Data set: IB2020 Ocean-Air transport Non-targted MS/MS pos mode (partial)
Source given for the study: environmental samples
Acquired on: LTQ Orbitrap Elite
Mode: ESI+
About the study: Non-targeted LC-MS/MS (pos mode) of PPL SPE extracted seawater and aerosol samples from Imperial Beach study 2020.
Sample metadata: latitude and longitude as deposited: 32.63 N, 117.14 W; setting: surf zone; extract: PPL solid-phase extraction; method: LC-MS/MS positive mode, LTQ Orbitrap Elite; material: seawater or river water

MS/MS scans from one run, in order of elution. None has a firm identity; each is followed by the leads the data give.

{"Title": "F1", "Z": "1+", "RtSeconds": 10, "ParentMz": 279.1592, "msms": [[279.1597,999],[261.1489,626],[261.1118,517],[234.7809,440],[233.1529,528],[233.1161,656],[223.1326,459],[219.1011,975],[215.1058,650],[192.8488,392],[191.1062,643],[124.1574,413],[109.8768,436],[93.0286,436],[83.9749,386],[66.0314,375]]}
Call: Ion formula C16H23O4+; adduct and structure open.

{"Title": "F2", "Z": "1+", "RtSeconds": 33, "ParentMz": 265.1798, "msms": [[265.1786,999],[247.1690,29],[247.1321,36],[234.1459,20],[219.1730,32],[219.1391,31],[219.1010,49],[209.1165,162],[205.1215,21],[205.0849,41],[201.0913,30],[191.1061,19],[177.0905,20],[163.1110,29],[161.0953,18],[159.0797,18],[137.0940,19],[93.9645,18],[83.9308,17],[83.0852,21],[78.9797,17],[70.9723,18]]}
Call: Best ion formula, uncertain: C16H25O3+. Estimated probability 0.86.
Annotated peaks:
83.0852 = C6H11+ loss of C10H14O3
161.0953 = C11H13O+ loss of C5H12O2
163.1110 = C11H15O+ loss of C5H10O2
177.0905 = C11H13O2+ loss of C5H12O
191.1061 = C12H15O2+ loss of C4H10O
205.1215 = C13H17O2+ loss of C3H8O
209.1165 = C12H17O3+ loss of C4H8
219.1730 = C15H23O+ loss of CH2O2
247.1690 = C16H23O2+ loss of H2O
265.1786 = C16H25O3+ (precursor)

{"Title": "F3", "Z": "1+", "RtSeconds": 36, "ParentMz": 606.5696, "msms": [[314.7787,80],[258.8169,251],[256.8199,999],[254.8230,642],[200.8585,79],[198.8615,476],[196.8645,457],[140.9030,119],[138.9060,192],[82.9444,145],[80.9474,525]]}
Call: Reads as inorganic or metal-containing ion. Estimated probability 0.80.

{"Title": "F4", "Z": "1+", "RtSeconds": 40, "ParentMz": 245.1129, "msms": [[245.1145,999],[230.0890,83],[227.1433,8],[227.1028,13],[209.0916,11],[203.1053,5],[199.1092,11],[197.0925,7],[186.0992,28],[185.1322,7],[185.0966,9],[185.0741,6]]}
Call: Losses from the precursor: H2O to 227.1028, 2 H2O to 209.0916.

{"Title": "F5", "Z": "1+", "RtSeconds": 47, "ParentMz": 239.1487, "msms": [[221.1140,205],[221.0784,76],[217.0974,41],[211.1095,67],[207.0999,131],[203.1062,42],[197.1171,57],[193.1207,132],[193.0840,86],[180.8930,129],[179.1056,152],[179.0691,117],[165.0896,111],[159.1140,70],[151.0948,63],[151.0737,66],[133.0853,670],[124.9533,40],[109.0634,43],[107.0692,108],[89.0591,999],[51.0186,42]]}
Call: C10H23O6+; most likely C10H22O6 as [M+H]+. No structure assigned. This scan alone may not settle the call. Estimated probability 0.86.
Annotated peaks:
89.0591 = C4H9O2+ loss of C6H14O4
107.0692 = C4H11O3+ loss of C6H12O3
109.0634 = C7H9O+ loss of C3H14O5
133.0853 = C6H13O3+ loss of C4H10O3
151.0948 = C6H15O4+ loss of C4H8O2
Chance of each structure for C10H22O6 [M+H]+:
pentaethylene glycol, OCCOCCOCCOCCOCCO, p=0.35
none of these, p=0.65

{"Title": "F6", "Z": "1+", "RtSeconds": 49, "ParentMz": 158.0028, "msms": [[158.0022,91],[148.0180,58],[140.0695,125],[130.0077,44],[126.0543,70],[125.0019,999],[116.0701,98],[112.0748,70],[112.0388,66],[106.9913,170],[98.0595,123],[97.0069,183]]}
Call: No confident match or formula.

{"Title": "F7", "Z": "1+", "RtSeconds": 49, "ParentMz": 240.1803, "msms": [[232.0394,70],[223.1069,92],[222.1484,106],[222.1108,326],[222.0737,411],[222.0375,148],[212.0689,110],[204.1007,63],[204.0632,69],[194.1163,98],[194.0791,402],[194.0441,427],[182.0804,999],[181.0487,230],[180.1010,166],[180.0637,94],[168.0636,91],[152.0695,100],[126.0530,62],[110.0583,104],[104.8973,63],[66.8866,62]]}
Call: Ion formula C10H26NO5+; adduct and structure open. This scan alone may not settle the call.

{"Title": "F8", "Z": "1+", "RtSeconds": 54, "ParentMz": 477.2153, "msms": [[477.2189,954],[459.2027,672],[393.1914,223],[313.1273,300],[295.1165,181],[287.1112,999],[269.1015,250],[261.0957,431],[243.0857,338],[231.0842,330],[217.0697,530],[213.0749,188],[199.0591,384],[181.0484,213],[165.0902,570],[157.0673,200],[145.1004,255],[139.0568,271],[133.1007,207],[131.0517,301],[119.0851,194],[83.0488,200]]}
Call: Losses from the precursor: H2O to 459.2027. Small ions: 145.1004 C11H13+, 133.1007 C10H13+, 119.0851 C9H11+, 83.0488 C5H7O+. Formula candidates: C22H37O9S+ 0.20.

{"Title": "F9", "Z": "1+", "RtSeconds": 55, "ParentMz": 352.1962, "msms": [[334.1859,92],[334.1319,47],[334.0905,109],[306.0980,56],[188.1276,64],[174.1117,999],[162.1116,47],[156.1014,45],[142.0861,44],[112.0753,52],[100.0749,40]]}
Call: C15H30NO8+; most likely C15H29NO8 as [M+H]+. No structure assigned. Estimated probability 0.75.
Annotated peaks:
100.0749 = C5H10NO+
112.0753 = C6H10NO+
142.0861 = C7H12NO2+
156.1014 = C8H14NO2+ loss of C7H16O6
162.1116 = C7H16NO3+ loss of C8H14O5
174.1117 = C8H16NO3+ loss of C7H14O5
188.1276 = C9H18NO3+ loss of C6H12O5

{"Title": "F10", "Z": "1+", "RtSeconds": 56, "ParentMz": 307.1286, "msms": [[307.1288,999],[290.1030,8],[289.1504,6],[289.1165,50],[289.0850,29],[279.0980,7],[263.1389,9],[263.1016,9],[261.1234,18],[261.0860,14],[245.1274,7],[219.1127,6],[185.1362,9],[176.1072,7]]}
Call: Ion formula C15H19N2O5+; adduct and structure open.

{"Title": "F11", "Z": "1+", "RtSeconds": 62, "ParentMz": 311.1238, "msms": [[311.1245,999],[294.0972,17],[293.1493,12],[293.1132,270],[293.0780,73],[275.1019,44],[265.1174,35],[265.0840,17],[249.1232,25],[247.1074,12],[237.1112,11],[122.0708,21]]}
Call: Losses from the precursor: H2O to 293.1132, 2 H2O to 275.1019, CH2O2 to 265.1174. Small ions: 122.0708 C6H8N3+. Formula candidates: C15H15N6O2+ 0.10.

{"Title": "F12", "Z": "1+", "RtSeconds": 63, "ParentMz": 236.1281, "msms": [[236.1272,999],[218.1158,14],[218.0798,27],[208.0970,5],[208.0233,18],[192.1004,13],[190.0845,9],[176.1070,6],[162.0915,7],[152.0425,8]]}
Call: Best ion formula, uncertain: C13H18NO3+.

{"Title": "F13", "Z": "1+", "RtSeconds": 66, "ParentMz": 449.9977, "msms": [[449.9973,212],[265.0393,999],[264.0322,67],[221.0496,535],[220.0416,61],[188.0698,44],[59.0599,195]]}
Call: Small ions: 59.0599 C2H7N2+. Formula candidates: C18H13ClN3O5S2+ 0.43.

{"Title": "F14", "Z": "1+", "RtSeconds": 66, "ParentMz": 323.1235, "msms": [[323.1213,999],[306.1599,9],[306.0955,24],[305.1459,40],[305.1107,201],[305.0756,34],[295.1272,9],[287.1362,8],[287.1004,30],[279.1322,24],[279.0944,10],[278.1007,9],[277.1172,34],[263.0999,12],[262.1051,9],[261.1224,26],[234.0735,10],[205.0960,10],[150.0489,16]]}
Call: Ion formula C15H19N2O6+; adduct and structure open.

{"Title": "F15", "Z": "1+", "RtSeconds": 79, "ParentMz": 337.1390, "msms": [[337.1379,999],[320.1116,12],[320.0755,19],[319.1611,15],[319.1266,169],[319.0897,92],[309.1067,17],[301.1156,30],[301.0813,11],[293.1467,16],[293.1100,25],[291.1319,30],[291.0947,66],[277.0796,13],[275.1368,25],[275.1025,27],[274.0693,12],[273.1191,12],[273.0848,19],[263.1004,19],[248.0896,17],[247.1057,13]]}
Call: Best ion formula, uncertain: C16H21N2O6+.

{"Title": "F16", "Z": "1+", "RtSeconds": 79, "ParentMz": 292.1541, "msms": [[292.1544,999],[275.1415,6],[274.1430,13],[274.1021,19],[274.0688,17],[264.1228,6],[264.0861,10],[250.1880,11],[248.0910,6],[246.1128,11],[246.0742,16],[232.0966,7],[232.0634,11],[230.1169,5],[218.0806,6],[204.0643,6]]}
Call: Best ion formula, uncertain: C16H22NO4+.

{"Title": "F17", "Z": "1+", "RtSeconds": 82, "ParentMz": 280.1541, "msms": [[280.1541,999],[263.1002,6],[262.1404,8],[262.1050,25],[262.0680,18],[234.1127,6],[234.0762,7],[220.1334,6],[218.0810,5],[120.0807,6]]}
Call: Best ion formula, uncertain: C15H22NO4+. This scan alone may not settle the call.

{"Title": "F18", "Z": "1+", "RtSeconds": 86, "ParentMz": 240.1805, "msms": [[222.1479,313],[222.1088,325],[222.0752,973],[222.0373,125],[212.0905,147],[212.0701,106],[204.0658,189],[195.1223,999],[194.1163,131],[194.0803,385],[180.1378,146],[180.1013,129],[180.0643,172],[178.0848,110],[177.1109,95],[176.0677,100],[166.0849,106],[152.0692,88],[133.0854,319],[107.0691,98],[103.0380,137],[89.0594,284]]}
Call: Ion formula C10H26NO5+; adduct and structure open. This scan alone may not settle the call.

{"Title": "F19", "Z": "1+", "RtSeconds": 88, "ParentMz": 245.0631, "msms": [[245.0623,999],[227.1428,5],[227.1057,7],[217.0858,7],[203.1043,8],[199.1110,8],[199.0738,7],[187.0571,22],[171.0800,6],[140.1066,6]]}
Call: Best ion formula, uncertain: C8H14NaO7+.

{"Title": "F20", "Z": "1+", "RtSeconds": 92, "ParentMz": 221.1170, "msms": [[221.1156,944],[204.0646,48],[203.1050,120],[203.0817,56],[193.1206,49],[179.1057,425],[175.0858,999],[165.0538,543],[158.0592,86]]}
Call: Best ion formula, uncertain: C13H17O3+. Estimated probability 0.70.
Annotated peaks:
165.0538 = C9H9O3+ loss of C4H8
179.1057 = C11H15O2+ loss of C2H2O
193.1206 = C12H17O2+ loss of CO
203.1050 = C13H15O2+ loss of H2O
221.1156 = C13H17O3+ (precursor)

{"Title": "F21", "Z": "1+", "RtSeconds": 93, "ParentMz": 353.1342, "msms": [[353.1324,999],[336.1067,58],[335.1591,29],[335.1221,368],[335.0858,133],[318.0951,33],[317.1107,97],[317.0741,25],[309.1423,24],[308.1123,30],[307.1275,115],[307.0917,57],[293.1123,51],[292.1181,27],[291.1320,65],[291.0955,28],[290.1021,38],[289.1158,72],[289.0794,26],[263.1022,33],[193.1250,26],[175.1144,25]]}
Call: Best ion formula, uncertain: C16H21N2O7+. This scan alone may not settle the call. Estimated probability 0.85.
Annotated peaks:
263.1022 = C13H15N2O4+ loss of C3H6O3
291.0955 = C14H15N2O5+ loss of C2H6O2
291.1320 = C15H19N2O4+ loss of CH2O3
293.1123 = C14H17N2O5+ loss of C2H4O2
307.0917 = C14H15N2O6+ loss of C2H6O
307.1275 = C15H19N2O5+ loss of CH2O2
308.1123 = C15H18NO6+ loss of CH3NO
309.1423 = C15H21N2O5+ loss of CO2
317.1107 = C16H17N2O5+ loss of 2 H2O
318.0951 = C16H16NO6+ loss of H2O + NH3
335.1221 = C16H19N2O6+ loss of H2O
336.1067 = C16H18NO7+ loss of NH3
353.1324 = C16H21N2O7+ (precursor)

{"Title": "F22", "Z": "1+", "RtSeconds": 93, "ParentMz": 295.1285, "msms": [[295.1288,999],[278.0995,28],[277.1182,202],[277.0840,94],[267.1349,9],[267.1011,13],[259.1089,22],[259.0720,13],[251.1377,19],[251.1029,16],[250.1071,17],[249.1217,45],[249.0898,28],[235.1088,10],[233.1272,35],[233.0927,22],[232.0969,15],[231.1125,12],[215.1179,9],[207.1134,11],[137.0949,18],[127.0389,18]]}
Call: Ion formula C14H19N2O5+; adduct and structure open.
